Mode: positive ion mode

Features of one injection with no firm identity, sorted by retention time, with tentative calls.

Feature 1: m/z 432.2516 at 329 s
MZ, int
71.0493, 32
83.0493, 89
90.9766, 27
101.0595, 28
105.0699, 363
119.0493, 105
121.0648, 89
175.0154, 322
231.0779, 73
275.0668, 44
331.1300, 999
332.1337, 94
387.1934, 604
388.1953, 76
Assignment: Losses from the precursor: C2H7N to 387.1934. Small ions: 121.0648 C8H9O+, 105.0699 C8H9+, 83.0493 C5H7O+. Formula candidates: C21H39NO6P+, score 0.20. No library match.

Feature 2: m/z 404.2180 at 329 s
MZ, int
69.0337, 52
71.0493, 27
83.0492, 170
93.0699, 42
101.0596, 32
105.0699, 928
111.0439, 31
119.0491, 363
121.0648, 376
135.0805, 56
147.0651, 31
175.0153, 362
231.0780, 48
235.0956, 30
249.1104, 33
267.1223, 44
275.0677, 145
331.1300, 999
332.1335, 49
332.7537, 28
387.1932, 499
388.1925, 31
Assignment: Tentative composition C21H30N3O5+. Another ion of the same compound would help confirm this. (p = 0.56).
Peak assignments: 69.0337: C4H5O+; 83.0492: C5H7O+; 93.0699: C7H9+; 105.0699: C8H9+; 119.0491: C8H7O+; 121.0648: C8H9O+; 135.0805: C9H11O+; 267.1223: C14H19O5+; 331.1300: C17H19N2O5+; 387.1932: C21H27N2O5+

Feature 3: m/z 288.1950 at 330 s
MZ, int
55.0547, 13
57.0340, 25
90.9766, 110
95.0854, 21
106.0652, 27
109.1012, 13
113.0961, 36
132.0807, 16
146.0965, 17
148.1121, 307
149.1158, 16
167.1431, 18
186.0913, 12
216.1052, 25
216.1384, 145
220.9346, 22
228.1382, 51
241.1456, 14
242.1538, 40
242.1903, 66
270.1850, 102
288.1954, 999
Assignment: Losses from the precursor: H2O to 270.1850, CH2O2 to 242.1903, C2H6O to 242.1538. Small ions: 167.1431 C11H19O+, 148.1121 C10H14N+, 146.0965 C10H12N+, 132.0807 C9H10N+, 113.0961 C7H13O+, 106.0652 C7H8N+, 95.0854 C7H11+, 57.0340 C3H5O+. No confident formula. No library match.

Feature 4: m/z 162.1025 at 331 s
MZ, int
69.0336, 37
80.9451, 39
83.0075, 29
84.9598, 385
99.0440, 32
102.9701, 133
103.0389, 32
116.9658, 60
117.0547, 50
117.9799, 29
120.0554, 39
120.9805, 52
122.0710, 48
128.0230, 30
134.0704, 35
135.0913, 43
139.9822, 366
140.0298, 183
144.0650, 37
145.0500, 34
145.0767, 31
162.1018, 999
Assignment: Likely inorganic or metal-containing ion. A better scan would help confirm this. (p = 0.78)

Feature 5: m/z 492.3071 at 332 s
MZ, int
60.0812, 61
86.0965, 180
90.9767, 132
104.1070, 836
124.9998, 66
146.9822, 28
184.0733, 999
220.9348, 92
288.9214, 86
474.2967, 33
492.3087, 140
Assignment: Tentatively the lipid LPC 16:2 (C24H46NO7P, [M+H]+). (p = 0.66).
Peak assignments: 60.0812: C3H10N+; 86.0965: C5H12N+; 104.1070: C5H14NO+; 124.9998: C2H6O4P+; 184.0733: C5H15NO4P+; 492.3087: C24H47NO7P+ precursor

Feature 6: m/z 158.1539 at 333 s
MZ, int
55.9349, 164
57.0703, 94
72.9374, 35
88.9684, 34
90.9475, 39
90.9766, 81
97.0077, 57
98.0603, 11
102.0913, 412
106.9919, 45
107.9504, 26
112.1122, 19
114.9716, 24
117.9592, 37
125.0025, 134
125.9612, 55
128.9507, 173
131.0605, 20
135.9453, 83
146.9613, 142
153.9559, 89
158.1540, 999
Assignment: C9H20NO+; most likely C9H19NO as [M+H]+. No structure assigned.

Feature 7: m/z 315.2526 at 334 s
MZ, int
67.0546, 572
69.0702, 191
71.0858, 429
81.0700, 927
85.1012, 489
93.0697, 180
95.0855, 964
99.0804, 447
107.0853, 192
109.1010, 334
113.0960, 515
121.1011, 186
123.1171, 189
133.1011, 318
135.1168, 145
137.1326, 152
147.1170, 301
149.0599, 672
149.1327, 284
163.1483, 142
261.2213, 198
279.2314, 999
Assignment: C18H35O4+; most likely C18H34O4 as [M+H]+. No structure assigned. (p = 0.93).
Peak assignments: 67.0546: C5H7+; 69.0702: C5H9+; 71.0858: C5H11+; 81.0700: C6H9+; 85.1012: C6H13+; 93.0697: C7H9+; 95.0855: C7H11+; 99.0804: C6H11O+; 107.0853: C8H11+; 109.1010: C8H13+; 113.0960: C7H13O+; 121.1011: C9H13+; 123.1171: C9H15+; 133.1011: C10H13+; 135.1168: C10H15+; 137.1326: C10H17+; 147.1170: C11H15+; 149.1327: C11H17+; 163.1483: C12H19+; 261.2213: C18H29O+; 279.2314: C18H31O2+

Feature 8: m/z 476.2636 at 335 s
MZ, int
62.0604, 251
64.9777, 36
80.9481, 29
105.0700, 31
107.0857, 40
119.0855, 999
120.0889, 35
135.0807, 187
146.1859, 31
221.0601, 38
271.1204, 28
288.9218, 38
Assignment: Formula candidates: C26H38NO7+, score 0.71. Under C26H38NO7+: peaks explained: 135.0807 C9H11O+, 119.0855 C9H11+, 107.0857 C8H11+. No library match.
